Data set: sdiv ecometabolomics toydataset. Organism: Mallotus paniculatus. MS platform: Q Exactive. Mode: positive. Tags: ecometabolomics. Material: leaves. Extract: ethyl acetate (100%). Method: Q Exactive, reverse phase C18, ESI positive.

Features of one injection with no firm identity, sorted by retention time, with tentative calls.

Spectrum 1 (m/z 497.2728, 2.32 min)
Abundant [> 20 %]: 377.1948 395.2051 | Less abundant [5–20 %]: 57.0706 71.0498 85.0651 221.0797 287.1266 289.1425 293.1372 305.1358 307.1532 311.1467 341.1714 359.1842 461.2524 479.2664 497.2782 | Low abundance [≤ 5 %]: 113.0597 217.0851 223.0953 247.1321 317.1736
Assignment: Mass differences fit 2 H2O to 461.2524. Small ions: 71.0498 C4H7O+, 57.0706 C4H9+.

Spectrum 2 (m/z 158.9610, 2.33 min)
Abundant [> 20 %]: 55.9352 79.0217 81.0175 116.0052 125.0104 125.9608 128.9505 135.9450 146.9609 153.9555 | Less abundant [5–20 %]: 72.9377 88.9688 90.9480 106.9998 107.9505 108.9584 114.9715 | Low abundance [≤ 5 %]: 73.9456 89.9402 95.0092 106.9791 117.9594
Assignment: Reads as inorganic or metal-containing ion. (p = 0.80)

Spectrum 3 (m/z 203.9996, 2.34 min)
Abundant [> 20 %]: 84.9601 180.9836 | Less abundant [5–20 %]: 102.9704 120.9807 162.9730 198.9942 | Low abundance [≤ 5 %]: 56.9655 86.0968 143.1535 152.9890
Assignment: Reads as inorganic or metal-containing ion. (p = 0.80)

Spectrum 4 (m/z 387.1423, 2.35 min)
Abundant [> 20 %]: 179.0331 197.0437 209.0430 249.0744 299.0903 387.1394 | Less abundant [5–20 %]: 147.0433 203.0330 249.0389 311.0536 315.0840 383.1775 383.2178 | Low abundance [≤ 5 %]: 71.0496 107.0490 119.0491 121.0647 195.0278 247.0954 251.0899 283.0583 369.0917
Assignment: Ion formula probably C21H23O7+. A better scan would help confirm this.

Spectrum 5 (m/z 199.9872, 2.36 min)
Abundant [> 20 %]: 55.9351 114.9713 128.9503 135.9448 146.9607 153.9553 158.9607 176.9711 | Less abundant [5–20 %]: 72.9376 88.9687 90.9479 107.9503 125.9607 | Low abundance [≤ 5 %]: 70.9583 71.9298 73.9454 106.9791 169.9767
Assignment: Reads as inorganic or metal-containing ion. (p = 0.80)

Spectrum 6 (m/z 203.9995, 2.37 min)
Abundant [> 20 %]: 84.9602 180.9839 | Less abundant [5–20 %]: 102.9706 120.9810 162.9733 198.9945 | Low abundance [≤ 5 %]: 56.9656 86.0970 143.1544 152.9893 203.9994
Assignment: Reads as inorganic or metal-containing ion. (p = 0.80)

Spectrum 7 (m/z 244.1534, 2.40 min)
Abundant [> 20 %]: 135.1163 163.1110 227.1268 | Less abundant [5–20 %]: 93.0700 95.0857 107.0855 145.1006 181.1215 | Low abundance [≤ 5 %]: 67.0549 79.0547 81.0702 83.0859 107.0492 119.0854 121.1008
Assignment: C12H22NO4+; most likely C12H18O4 as [M+NH4]+. No structure assigned.

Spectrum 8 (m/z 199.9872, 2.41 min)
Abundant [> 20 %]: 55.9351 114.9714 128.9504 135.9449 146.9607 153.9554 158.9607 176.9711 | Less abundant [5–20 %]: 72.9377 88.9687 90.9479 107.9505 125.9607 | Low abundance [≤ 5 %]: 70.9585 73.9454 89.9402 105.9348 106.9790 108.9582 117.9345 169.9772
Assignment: Reads as inorganic or metal-containing ion. (p = 0.80)

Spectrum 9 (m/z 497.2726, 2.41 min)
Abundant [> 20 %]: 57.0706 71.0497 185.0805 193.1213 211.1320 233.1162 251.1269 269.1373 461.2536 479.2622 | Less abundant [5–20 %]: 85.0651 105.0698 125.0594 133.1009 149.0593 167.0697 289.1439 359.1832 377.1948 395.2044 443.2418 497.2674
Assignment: Ion formula probably C26H41O9+. A better scan would help confirm this.

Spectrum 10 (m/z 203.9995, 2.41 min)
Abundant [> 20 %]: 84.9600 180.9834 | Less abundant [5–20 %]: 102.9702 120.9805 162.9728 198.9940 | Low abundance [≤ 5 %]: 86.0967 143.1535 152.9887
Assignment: Reads as inorganic or metal-containing ion. (p = 0.80)

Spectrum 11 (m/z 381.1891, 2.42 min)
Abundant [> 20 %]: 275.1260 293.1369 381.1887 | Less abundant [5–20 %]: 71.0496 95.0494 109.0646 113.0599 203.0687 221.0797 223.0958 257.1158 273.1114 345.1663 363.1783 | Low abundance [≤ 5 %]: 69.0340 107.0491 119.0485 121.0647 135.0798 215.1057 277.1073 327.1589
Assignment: Mass differences fit H2O to 363.1783. Candidate ion formulas, none certain: C18H30NaO7+ 0.56. If right, neutral C18H30O7, [M+Na]+. Assuming C18H30NaO7+: assigned ions: 363.1783 C18H28NaO6+, 293.1369 C14H22NaO5+, 275.1260 C14H20NaO4+, 221.0797 C10H14NaO4+, 215.1057 C12H16NaO2+, 203.0687 C10H12NaO3+, 135.0798 C9H11O+, 121.0647 C8H9O+, 119.0485 C8H7O+, 113.0599 C6H9O2+, 109.0646 C7H9O+, 107.0491 C7H7O+, 95.0494 C6H7O+, 71.0496 C4H7O+, 69.0340 C4H5O+.

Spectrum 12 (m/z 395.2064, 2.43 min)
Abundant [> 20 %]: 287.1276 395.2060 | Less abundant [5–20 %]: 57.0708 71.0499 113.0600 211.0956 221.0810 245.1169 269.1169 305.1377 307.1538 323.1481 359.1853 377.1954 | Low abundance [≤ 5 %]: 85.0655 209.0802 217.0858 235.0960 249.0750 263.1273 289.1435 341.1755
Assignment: C21H31O7+; most likely C21H30O7 as [M+H]+. No structure assigned. (p = 0.77).
Peaks:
395.2060 = precursor
377.1954 = C21H29O6+ loss of H2O
359.1853 = C21H27O5+ loss of 2 H2O
341.1755 = C21H25O4+ loss of 3 H2O
323.1481 = C17H23O6+ loss of C4H8O
307.1538 = C17H23O5+ loss of C4H8O2
305.1377 = C17H21O5+ loss of C4H10O2
289.1435 = C17H21O4+
263.1273 = C15H19O4+
249.0750 = C13H13O5+
245.1169 = C15H17O3+
235.0960 = C13H15O4+
221.0810 = C12H13O4+
217.0858 = C13H13O3+
209.0802 = C11H13O4+
113.0600 = C6H9O2+
85.0655 = C5H9O+
71.0499 = C4H7O+
57.0708 = C4H9+

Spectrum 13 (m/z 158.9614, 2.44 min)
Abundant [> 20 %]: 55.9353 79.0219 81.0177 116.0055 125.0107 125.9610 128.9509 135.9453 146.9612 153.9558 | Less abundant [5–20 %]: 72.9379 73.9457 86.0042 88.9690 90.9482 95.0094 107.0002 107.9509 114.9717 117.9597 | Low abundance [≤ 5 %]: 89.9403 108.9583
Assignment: Reads as inorganic or metal-containing ion. (p = 0.80)

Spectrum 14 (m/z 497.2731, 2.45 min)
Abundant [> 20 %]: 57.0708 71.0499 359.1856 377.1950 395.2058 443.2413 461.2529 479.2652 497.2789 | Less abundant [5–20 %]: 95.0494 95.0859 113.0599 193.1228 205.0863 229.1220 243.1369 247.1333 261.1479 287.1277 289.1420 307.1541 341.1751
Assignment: Ion formula probably C26H41O9+. (p = 0.56).
Peaks:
497.2789 = precursor
479.2652 = C26H39O8+ loss of H2O
461.2529 = C26H37O7+ loss of 2 H2O
443.2413 = C26H35O6+ loss of 3 H2O
395.2058 = C21H31O7+
377.1950 = C21H29O6+
307.1541 = C17H23O5+
261.1479 = C16H21O3+
247.1333 = C15H19O3+
229.1220 = C15H17O2+
205.0863 = C12H13O3+
193.1228 = C12H17O2+
113.0599 = C6H9O2+
95.0859 = C7H11+
95.0494 = C6H7O+
71.0499 = C4H7O+
57.0708 = C4H9+

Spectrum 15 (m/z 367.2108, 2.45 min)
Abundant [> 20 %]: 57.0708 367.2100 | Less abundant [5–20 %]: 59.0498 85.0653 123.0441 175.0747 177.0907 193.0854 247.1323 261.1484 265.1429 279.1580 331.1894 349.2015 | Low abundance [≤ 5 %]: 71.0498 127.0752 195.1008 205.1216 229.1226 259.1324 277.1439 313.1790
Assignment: Ion formula probably C18H32NaO6+. This ion alone may not settle the call. (p = 0.79).
Peaks:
367.2100 = precursor
349.2015 = C18H30NaO5+ loss of H2O
279.1580 = C14H24NaO4+ loss of C4H8O2
229.1226 = C15H17O2+
205.1216 = C11H18NaO2+
195.1008 = C9H16NaO3+
193.0854 = C11H13O3+
177.0907 = C11H13O2+
127.0752 = C7H11O2+
123.0441 = C7H7O2+
85.0653 = C5H9O+
71.0498 = C4H7O+
59.0498 = C3H7O+
57.0708 = C4H9+

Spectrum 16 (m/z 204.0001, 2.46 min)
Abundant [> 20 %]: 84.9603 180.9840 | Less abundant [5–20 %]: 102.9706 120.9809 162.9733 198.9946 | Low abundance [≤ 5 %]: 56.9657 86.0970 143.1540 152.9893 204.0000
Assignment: Reads as inorganic or metal-containing ion. (p = 0.80)

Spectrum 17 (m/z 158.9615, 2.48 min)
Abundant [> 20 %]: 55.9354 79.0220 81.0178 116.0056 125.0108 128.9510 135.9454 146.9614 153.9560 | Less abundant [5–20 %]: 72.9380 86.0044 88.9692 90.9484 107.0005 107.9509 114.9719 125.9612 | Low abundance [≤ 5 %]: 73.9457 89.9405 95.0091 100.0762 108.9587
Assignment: Reads as inorganic or metal-containing ion. (p = 0.80)

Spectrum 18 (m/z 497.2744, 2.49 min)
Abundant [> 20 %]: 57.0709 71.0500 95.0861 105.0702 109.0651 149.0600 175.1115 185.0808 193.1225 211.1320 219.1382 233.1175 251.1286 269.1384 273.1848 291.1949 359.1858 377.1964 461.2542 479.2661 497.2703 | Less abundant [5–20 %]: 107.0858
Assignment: Ion formula probably C26H41O9+. A better scan would help confirm this. (p = 0.69).
Peaks:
497.2703 = precursor
479.2661 = C26H39O8+ loss of H2O
461.2542 = C26H37O7+ loss of 2 H2O
377.1964 = C21H29O6+
291.1949 = C18H27O3+
273.1848 = C18H25O2+
269.1384 = C14H21O5+
251.1286 = C14H19O4+
233.1175 = C14H17O3+
219.1382 = C14H19O2+
193.1225 = C12H17O2+
185.0808 = C9H13O4+
175.1115 = C12H15O+
149.0600 = C9H9O2+
109.0651 = C7H9O+
107.0858 = C8H11+
105.0702 = C8H9+
95.0861 = C7H11+
71.0500 = C4H7O+
57.0709 = C4H9+

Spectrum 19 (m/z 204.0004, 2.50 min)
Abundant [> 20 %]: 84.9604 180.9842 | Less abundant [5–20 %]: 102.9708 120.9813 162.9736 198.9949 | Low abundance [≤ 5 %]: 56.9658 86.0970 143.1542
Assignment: Reads as inorganic or metal-containing ion. (p = 0.80)

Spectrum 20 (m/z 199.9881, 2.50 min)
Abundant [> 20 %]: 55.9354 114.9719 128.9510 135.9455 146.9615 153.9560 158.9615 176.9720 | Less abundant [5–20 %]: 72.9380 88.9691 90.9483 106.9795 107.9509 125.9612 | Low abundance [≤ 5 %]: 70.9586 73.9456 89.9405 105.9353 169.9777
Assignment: Reads as inorganic or metal-containing ion. (p = 0.80)

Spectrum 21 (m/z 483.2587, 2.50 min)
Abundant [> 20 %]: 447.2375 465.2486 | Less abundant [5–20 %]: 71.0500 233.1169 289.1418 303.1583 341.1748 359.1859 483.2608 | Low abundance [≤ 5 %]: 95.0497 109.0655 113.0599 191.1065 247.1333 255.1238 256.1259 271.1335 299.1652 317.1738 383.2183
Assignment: Mass differences fit H2O to 465.2486, 2 H2O to 447.2375. Small ions: 71.0500 C4H7O+. Candidate ion formulas, none certain: C26H35N4O5+ 0.08.

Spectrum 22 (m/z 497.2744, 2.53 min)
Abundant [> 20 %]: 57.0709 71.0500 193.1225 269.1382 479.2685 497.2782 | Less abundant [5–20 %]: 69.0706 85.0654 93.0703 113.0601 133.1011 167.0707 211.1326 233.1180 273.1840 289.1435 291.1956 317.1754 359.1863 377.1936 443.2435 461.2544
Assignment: Ion formula probably C26H41O9+. A better scan would help confirm this. (p = 0.73).
Peaks:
497.2782 = precursor
461.2544 = C26H37O7+ loss of 2 H2O
443.2435 = C26H35O6+ loss of 3 H2O
317.1754 = C19H25O4+
291.1956 = C18H27O3+
289.1435 = C17H21O4+
273.1840 = C18H25O2+
269.1382 = C14H21O5+
233.1180 = C14H17O3+
211.1326 = C12H19O3+
193.1225 = C12H17O2+
167.0707 = C9H11O3+
133.1011 = C10H13+
113.0601 = C6H9O2+
93.0703 = C7H9+
85.0654 = C5H9O+
71.0500 = C4H7O+
69.0706 = C5H9+
57.0709 = C4H9+
